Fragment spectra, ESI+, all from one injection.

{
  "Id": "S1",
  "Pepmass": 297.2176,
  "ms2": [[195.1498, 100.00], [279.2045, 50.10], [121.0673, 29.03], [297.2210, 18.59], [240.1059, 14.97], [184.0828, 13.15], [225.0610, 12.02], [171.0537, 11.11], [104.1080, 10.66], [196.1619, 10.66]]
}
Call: Ion formula probably C16H29N2O3+. This scan alone may not settle the call. Eluted at 275 s.

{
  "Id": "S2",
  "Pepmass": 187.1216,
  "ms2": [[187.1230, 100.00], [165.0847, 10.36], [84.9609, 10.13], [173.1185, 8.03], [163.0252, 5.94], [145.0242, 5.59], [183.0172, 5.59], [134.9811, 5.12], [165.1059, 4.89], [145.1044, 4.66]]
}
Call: Ion formula C10H16N2Na+; adduct and structure open. This ion alone may not settle the call. Eluted at 275 s.

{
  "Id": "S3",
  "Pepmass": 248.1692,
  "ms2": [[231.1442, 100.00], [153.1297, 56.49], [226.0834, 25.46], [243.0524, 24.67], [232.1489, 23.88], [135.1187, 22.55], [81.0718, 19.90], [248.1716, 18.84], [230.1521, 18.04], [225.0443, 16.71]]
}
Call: Ion formula probably C12H26NO2S+. This scan alone may not settle the call. Eluted at 246 s.

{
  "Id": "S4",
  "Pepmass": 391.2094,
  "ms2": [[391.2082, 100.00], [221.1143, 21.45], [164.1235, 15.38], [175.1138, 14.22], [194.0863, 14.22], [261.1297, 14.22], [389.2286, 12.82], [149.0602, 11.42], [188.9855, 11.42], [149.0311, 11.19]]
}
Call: Ion formula probably C20H32NaO6+. Eluted at 274 s.

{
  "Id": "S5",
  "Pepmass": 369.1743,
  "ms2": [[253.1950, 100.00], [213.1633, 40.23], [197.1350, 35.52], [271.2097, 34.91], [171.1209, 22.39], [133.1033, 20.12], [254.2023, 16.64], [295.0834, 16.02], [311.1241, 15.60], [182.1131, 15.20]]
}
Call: Ion formula C19H29O5S+; adduct and structure open. Much of the strong signal is not assigned to this ion. Eluted at 262 s.

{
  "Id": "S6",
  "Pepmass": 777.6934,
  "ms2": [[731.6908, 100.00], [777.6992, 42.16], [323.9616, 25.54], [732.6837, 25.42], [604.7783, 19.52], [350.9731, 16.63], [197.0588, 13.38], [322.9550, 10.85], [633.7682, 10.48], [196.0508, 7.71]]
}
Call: Ion formula probably C49H93O6+. This scan alone may not settle the call. Eluted at 280 s.

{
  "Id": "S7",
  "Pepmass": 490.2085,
  "ms2": [[314.1746, 100.00], [229.0881, 56.79, "C14H13O3+"], [169.0668, 56.49, "C12H9O+"], [141.0701, 37.45, "C11H9+"], [112.0745, 30.81], [490.2086, 30.81, "C25H32NO9+ precursor"], [230.0953, 22.35, "C14H14O3+•"], [315.1707, 18.73, "C15H25NO6+•"], [338.1565, 16.02, "C24H20NO+"], [297.1827, 15.41]]
}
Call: Ion formula probably C25H32NO9+. This scan alone may not settle the call. Eluted at 260 s.

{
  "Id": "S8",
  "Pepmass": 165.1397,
  "ms2": [[138.1291, 100.00, "C9H16N+ (HCN lost)"], [82.0662, 53.86, "C5H8N+ (C5H9N lost)"], [111.1159, 38.45], [96.0807, 24.24, "C6H10N+ (C4H7N lost)"], [150.0771, 19.35], [84.9586, 18.18], [123.0430, 16.78], [121.1001, 15.61], [165.1409, 13.05, "C10H17N2+ precursor"], [152.0745, 12.82]]
}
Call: C10H17N2+; most likely C10H16N2 as [M+H]+. No structure assigned. This scan alone may not settle the call. Eluted at 274 s.

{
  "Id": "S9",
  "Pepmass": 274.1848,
  "ms2": [[137.1333, 100.00, "C10H17+"], [257.1573, 80.47, "C14H25O2S+ (NH3 lost)"], [179.1439, 63.23, "C12H19O+ (C2H9NOS lost)"], [161.1350, 42.53], [81.0722, 23.56], [95.0831, 22.99], [113.0998, 13.79], [153.8779, 13.22], [135.1203, 11.49], [229.1196, 11.49]]
}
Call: Ion formula probably C14H28NO2S+. Eluted at 282 s.

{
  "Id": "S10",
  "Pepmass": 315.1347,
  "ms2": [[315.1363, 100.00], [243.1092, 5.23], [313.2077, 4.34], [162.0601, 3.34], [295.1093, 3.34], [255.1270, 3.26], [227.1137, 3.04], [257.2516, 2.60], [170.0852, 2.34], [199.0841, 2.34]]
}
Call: Ion formula probably C17H19N2O4+. This scan alone may not settle the call. Eluted at 276 s.

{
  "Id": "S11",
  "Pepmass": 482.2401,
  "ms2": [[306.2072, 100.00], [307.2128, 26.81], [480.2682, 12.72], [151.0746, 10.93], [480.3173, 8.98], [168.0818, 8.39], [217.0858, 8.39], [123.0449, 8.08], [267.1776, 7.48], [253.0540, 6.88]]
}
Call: Neutral losses: C6H8O6 to 306.2072. Eluted at 263 s.

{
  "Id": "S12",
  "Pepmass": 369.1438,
  "ms2": [[337.1190, 100.00, "C17H18N2NaO4+ (CH4O lost)"], [369.1442, 77.64, "C18H22N2NaO5+ precursor"], [338.1238, 16.32], [309.1410, 7.73], [140.1496, 5.66], [325.1240, 5.47], [179.1098, 5.00], [234.1259, 4.90, "C15H17NNa+"], [171.1009, 4.72, "C7H16NaO3+"], [281.1864, 4.72]]
}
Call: C18H22N2NaO5+; most likely C18H22N2O5 as [M+Na]+. No structure assigned. This ion alone may not settle the call. Eluted at 253 s.

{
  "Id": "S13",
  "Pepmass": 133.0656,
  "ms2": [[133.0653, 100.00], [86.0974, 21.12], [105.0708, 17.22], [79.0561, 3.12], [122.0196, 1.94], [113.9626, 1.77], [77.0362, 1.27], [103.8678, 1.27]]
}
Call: Neutral losses: CO to 105.0708. Low-mass fragments fit 105.0708 C8H9+, 86.0974 C5H12N+. Often a marker: 86.0974 (leucine or isoleucine immonium); isomers are possible. Eluted at 247 s.

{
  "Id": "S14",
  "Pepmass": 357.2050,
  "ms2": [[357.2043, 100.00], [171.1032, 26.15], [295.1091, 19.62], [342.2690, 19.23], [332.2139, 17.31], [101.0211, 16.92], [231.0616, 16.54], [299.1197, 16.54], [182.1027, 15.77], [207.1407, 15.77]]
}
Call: Ion formula probably C20H30NaO4+. Much of the strong signal is not assigned to this ion. Eluted at 250 s.

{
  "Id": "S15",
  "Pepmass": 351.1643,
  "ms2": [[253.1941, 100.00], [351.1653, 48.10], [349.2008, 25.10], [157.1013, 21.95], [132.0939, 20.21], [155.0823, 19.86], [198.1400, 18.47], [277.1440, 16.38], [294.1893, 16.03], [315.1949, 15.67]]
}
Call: Ion formula probably C19H27O4S+. Eluted at 262 s.

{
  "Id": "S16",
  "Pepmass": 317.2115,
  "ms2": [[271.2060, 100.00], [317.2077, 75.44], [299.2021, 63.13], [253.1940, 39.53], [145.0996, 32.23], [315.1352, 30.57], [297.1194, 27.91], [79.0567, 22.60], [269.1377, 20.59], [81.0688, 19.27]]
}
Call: Neutral losses: H2O to 299.2021, CH2O2 to 271.2060. Eluted at 250 s.

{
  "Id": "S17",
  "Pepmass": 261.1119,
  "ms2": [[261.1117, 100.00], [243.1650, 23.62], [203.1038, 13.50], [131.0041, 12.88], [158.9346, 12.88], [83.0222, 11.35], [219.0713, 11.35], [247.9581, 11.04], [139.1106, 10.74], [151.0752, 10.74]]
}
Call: No confident match or formula. Eluted at 249 s.

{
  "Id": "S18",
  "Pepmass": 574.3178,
  "ms2": [[184.0737, 100.00, "C5H15NO4P+"], [556.2982, 17.59], [538.3042, 14.43], [104.1093, 12.65], [481.1026, 10.08], [181.0922, 9.29], [184.0456, 7.90], [281.1937, 7.90], [363.6861, 7.90], [369.1481, 7.90, "C18H26O6P+"]]
}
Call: Ion formula probably C28H49NO9P+. This scan alone may not settle the call. Eluted at 255 s.
Possible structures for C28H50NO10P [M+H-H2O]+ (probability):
- 2-(prostaglandin E2)-glycero-3-phosphocholine, CCCCCC(O)C=CC1C(O)CC(=O)C1CC=CCCCC(=O)OC(CO)COP(=O)([O-])OCC[N+](C)(C)C 0.11
- 2-(prostaglandin H2)-glycero-3-phosphocholine, CCCCCC(O)C=CC1C2CC(OO2)C1CC=CCCCC(=O)OC(CO)COP(=O)([O-])OCC[N+](C)(C)C 0.10
- something else 0.79

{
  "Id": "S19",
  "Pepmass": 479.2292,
  "ms2": [[285.1850, 100.00], [299.1406, 65.28, "C17H19N2O3+"], [287.1418, 37.30, "C16H19N2O3+"], [194.0850, 26.68, "C13H10N2+•"], [479.2320, 19.95, "C26H31N4O5+ precursor"], [461.2214, 19.69, "C26H29N4O4+ (H2O lost)"], [197.0762, 17.61], [237.0988, 17.10, "C10H13N4O3+"], [152.0716, 16.83, "C8H10NO2+"], [286.1933, 16.83, "C17H24N3O+"]]
}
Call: Ion formula probably C26H31N4O5+. Eluted at 247 s.

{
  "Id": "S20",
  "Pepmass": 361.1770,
  "ms2": [[315.1350, 100.00, "C17H19N2O4+ (C2H6O lost)"], [283.1047, 95.85], [255.1121, 81.40, "C12H17NO5+•"], [227.1192, 60.69, "C14H15N2O+"], [241.0975, 36.89, "C14H13N2O2+"], [316.1414, 25.51, "C17H20N2O4+•"], [212.1019, 24.83], [186.0927, 24.49, "C12H12NO+"], [329.1491, 23.11, "C18H21N2O4+ (CH4O lost)"], [171.0997, 21.37]]
}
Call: Ion formula probably C19H25N2O5+. Eluted at 281 s.

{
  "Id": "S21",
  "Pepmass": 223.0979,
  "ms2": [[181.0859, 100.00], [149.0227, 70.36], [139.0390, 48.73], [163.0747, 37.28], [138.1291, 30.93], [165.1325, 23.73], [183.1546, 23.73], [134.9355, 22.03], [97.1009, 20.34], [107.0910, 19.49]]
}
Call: Ion formula probably C12H15O4+. Eluted at 273 s.

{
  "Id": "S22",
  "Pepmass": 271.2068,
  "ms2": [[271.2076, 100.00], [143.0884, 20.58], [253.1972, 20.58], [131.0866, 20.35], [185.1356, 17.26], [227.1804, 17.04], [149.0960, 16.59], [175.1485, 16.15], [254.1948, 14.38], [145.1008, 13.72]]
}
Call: Ion formula C19H27O+; adduct and structure open. May be an in-source fragment. Eluted at 262 s.

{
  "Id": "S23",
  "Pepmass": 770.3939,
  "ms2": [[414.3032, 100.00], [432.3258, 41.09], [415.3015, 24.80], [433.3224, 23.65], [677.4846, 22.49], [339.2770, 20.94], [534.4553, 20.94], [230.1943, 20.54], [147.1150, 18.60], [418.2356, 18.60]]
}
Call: Ion formula probably C38H60NO15+. This scan alone may not settle the call. Eluted at 248 s.

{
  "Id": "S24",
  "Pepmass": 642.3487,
  "ms2": [[448.3094, 100.00, "C26H42NO5+"], [430.2914, 47.85, "C30H38O2+•"], [319.2414, 35.01, "C24H31+"], [449.3114, 25.37], [76.0404, 24.28, "C2H6NO2+"], [412.2898, 21.42], [338.2563, 18.93, "C16H36NO6+"], [413.2847, 18.93, "C30H37O+"], [451.2103, 16.78, "C19H33NO11+•"], [575.5463, 16.08]]
}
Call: C32H52NO12+; most likely C32H51NO12 as [M+H]+. No structure assigned. This scan alone may not settle the call. Eluted at 253 s.
Possible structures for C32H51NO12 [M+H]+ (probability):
- CC(CCC(=O)NCC(=O)O)C1CCC2C3C(O)CC4CC(OC5OC(C(=O)O)C(O)C(O)C5O)CCC4(C)C3CC(O)C12C 0.28
- CC(CCC(=O)NCC(=O)O)C1CCC2C3CCC4CC(OC5OC(C(=O)O)C(O)C(O)C5O)CC(O)C4(C)C3CC(O)C12C 0.03
- something else 0.69

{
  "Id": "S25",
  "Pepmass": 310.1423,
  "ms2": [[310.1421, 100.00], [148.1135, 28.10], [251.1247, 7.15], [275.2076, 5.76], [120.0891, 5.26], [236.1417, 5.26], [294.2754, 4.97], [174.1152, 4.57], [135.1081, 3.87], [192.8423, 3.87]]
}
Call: [M+H]+ of C17H18F3NO; best candidate, uncertain: Fluoxetine, CNCCC(Oc1ccc(C(F)(F)F)cc1)c1ccccc1. Eluted at 277 s.

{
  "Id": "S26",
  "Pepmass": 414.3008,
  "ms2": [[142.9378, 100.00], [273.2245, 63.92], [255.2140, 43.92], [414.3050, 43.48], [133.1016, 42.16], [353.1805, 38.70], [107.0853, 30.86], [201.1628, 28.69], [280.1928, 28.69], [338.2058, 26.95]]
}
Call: Ion formula probably C26H40NO3+. Much of the strong signal is not assigned to this ion. Eluted at 281 s.

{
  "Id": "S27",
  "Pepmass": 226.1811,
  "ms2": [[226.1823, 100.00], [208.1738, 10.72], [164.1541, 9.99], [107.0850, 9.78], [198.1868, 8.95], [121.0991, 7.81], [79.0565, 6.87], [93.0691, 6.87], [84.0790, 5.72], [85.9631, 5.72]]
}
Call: Ion formula probably C13H24NO2+. Eluted at 265 s.

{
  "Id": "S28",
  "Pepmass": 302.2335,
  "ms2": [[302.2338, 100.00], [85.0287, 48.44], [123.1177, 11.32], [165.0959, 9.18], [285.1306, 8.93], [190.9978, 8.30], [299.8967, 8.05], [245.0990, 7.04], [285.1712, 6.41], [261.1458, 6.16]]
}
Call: Ion formula probably C16H32NO4+. Eluted at 261 s.

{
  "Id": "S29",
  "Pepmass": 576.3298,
  "ms2": [[184.0739, 100.00, "C5H15NO4P+"], [540.3122, 37.28, "C28H47NO7P+ (2 H2O lost)"], [558.3217, 34.13, "C28H49NO8P+ (H2O lost)"], [104.1082, 22.92, "C5H14NO+"], [574.3140, 14.10], [559.3209, 12.92], [541.3219, 12.26, "C28H48NO7P+•"], [576.3271, 11.20, "C28H51NO9P+ precursor"], [124.9985, 10.41], [185.0821, 10.41, "C9H13O4+"]]
}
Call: A weak lead: LPC 20:4;O2, C28H50NO9P, [M+H]+. Eluted at 279 s.

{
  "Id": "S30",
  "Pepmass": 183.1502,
  "ms2": [[156.1397, 100.00, "C9H18NO+ (HCN lost)"], [183.1525, 46.66], [141.9586, 15.34], [159.9667, 13.11], [123.1182, 6.04, "C9H15+ (CH4N2O lost)"], [161.0173, 5.80], [164.1107, 5.80], [165.1263, 5.09], [97.9699, 4.93], [148.9781, 4.53]]
}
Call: C10H19N2O+; most likely C10H18N2O as [M+H]+. No structure assigned. This scan alone may not settle the call. Eluted at 250 s.

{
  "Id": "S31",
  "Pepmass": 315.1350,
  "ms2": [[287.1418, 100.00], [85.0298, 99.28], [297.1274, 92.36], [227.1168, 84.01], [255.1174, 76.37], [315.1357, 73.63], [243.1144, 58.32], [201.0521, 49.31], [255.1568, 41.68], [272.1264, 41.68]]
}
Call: C17H19N2O4+; most likely C17H18N2O4 as [M+H]+. No structure assigned. Eluted at 256 s.

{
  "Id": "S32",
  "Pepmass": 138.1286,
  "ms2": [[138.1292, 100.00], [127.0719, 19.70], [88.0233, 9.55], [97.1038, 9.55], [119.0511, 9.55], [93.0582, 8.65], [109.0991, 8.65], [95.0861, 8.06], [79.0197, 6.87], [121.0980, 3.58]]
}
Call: Ion formula probably C9H16N+. Eluted at 274 s.

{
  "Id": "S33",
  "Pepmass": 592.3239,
  "ms2": [[184.0754, 100.00], [104.1070, 40.45, "C5H14NO+"], [592.3238, 37.92, "C28H51NO10P+ precursor"], [86.0990, 7.54], [136.9266, 6.87], [105.1080, 6.76], [556.2977, 6.43], [133.0666, 5.65, "C9H9O+"], [446.0148, 5.54], [418.2085, 5.32]]
}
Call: C28H51NO10P+; most likely C28H50NO10P as [M+H]+. No structure assigned. Likely class: Fatty Acyls. Eluted at 276 s.
Possible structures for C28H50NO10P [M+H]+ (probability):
- 2-(prostaglandin E2)-glycero-3-phosphocholine, CCCCCC(O)C=CC1C(O)CC(=O)C1CC=CCCCC(=O)OC(CO)COP(=O)([O-])OCC[N+](C)(C)C 0.30
- 2-(prostaglandin H2)-glycero-3-phosphocholine, CCCCCC(O)C=CC1C2CC(OO2)C1CC=CCCCC(=O)OC(CO)COP(=O)([O-])OCC[N+](C)(C)C 0.30
- something else 0.40

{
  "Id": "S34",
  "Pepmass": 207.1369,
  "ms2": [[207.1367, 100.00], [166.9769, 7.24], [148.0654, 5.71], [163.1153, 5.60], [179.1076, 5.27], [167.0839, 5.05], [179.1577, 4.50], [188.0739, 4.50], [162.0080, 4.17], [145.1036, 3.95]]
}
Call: Ion formula probably C11H20NaO2+. This ion alone may not settle the call. Eluted at 252 s.

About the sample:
Organism or sample type: Homo sapiens
Instrument: maXis 4G
Preparation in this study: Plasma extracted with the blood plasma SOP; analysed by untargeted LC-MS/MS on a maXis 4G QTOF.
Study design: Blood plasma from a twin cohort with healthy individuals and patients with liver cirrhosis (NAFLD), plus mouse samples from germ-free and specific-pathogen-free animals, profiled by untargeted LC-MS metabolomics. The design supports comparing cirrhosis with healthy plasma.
Material: blood plasma
Clinical group: healthy
Data set: Nobel twin study blood plasma
